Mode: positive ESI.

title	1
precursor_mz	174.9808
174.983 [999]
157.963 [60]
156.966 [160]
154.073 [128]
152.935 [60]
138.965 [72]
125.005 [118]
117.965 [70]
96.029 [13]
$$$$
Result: Reads as inorganic or metal-containing ion. This scan alone may not settle the call. (p = 0.73). Retention 63 s.

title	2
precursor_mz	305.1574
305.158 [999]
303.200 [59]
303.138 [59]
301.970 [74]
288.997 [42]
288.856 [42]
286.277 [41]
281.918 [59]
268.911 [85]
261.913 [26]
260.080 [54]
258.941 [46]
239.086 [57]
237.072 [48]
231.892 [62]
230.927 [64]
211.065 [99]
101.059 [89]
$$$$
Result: Best ion formula, uncertain: C12H26NaO7+. Another ion of the same compound would help confirm this. Retention 67 s.

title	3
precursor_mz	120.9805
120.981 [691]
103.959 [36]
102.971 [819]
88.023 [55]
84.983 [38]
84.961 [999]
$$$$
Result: Reads as calcium adduct ion (CaCH5O4+). This scan alone may not settle the call. (p = 0.80). Retention 72 s.

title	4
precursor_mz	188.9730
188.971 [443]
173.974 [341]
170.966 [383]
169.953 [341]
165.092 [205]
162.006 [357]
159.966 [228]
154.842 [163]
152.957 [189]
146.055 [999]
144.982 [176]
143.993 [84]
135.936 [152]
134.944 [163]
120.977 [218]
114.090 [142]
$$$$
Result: Reads as inorganic or metal-containing ion. This scan alone may not settle the call. (p = 0.76). Retention 65 s.

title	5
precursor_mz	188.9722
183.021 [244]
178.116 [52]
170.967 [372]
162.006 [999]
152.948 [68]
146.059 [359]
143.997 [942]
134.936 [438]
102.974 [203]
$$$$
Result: Reads as inorganic or metal-containing ion. This scan alone may not settle the call. (p = 0.65). Retention 62 s.

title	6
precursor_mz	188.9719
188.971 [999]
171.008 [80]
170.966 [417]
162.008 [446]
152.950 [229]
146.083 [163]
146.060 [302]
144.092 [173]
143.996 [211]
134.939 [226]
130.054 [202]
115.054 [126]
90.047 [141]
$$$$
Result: Reads as inorganic or metal-containing ion. This scan alone may not settle the call. (p = 0.64). Retention 71 s.

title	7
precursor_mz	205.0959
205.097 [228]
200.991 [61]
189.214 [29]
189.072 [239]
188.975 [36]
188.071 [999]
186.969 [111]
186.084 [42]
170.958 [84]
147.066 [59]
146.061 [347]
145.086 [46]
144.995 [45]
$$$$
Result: C11H13N2O2+; most likely C11H12N2O2 as [M+H]+. No structure assigned. This scan alone may not settle the call. (p = 0.81). Retention 65 s.
Peak assignments: m/z 146.061 C9H8NO+ | m/z 188.071 C11H10NO2+ | m/z 205.097 precursor

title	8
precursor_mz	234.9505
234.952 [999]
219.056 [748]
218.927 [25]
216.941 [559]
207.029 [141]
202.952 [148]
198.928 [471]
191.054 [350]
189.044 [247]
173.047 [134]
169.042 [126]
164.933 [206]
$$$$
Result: Reads as inorganic or metal-containing ion. This scan alone may not settle the call. (p = 0.76). Retention 70 s.

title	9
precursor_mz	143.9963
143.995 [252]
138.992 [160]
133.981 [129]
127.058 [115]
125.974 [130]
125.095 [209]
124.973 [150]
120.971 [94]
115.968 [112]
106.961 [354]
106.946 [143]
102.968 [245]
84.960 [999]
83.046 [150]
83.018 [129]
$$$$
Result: Reads as inorganic or metal-containing ion. This scan alone may not settle the call. (p = 0.78). Retention 64 s.

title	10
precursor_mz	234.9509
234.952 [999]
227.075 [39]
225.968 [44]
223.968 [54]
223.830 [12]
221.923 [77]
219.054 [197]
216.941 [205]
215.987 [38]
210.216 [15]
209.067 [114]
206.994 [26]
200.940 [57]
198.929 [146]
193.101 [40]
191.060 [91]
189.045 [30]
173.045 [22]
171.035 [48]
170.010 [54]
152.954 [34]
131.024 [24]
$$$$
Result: Mass differences fit H2O to 216.941, 2 H2O to 198.929. Retention 67 s.

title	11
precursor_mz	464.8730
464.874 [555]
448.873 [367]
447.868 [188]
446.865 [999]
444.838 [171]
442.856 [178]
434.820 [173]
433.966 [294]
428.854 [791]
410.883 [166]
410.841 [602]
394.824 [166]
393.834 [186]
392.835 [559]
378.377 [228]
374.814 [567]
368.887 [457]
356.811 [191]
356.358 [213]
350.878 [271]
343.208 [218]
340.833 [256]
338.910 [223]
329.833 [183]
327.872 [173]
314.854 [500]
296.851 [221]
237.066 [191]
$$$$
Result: Mass differences fit H2O to 446.865, 2 H2O to 428.854, 3 H2O to 410.841. Retention 67 s.

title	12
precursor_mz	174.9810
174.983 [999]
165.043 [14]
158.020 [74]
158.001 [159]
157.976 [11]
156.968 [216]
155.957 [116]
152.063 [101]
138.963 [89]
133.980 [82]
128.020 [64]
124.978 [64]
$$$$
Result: Reads as inorganic or metal-containing ion. This scan alone may not settle the call. (p = 0.72). Retention 66 s.

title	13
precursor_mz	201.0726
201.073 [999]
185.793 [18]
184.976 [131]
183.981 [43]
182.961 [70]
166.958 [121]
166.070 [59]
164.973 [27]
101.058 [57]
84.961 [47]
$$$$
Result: Reads as inorganic or metal-containing ion. This scan alone may not settle the call. (p = 0.63). Retention 69 s.

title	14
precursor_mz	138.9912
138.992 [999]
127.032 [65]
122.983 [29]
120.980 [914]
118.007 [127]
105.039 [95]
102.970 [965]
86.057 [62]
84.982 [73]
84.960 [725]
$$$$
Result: Reads as calcium adduct ion (CaCH7O5+). (p = 0.79). Retention 64 s.

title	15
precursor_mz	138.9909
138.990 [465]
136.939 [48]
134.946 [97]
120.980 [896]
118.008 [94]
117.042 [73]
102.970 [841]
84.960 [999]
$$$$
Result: Reads as calcium adduct ion (CaCH7O5+). (p = 0.79). Retention 66 s.

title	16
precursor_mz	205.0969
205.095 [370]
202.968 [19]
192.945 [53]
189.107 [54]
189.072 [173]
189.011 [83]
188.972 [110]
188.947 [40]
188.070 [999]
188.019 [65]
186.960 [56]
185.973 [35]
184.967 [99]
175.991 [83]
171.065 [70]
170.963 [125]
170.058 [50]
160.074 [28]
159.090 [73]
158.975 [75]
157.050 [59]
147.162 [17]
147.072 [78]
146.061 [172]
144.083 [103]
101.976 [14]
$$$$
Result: [M+H]+ of C11H12N2O2, probably Tryptophan, NC(Cc1c[nH]c2ccccc12)C(=O)O. Likely class: Indoles and derivatives. This scan alone may not settle the call. (p = 0.79). Retention 69 s.
Peak assignments: m/z 146.061 C9H8NO+ | m/z 159.090 C10H11N2+ tryptophan immonium | m/z 170.058 C11H8NO+ | m/z 188.070 C11H10NO2+
Ranked candidates for C11H12N2O2 [M+H]+: 0.79 Tryptophan, NC(Cc1c[nH]c2ccccc12)C(=O)O | 0.21 none of these

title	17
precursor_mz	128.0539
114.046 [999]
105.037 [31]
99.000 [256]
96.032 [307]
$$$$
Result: Composition C6H10NS+; not identified further. This scan alone may not settle the call. Some main peaks are unassigned, so the spectrum may be mixed. Retention 66 s.

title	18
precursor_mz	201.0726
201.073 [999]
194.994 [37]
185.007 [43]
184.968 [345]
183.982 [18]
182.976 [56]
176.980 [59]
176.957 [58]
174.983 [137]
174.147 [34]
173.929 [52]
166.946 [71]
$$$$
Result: Reads as inorganic or metal-containing ion. This scan alone may not settle the call. (p = 0.76). Retention 64 s.

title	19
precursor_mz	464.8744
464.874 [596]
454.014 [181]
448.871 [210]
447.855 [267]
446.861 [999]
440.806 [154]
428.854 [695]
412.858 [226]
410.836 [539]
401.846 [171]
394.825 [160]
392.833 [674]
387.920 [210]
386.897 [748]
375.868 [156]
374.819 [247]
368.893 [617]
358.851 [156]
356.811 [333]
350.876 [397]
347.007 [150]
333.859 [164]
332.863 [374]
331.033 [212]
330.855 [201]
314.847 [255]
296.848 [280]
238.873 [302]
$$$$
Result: Mass differences fit H2O to 446.861, 2 H2O to 428.854. Retention 62 s.

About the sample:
Species: Homo sapiens
Acquired on: maXis
Sample metadata: method: C18 reverse phase, ESI positive, maXis; clinical group: healthy; extract: ethanol-water 1:1; material: facial skin swab
Study: Shiseido skin samples
Tags: skin, beauty products
Repository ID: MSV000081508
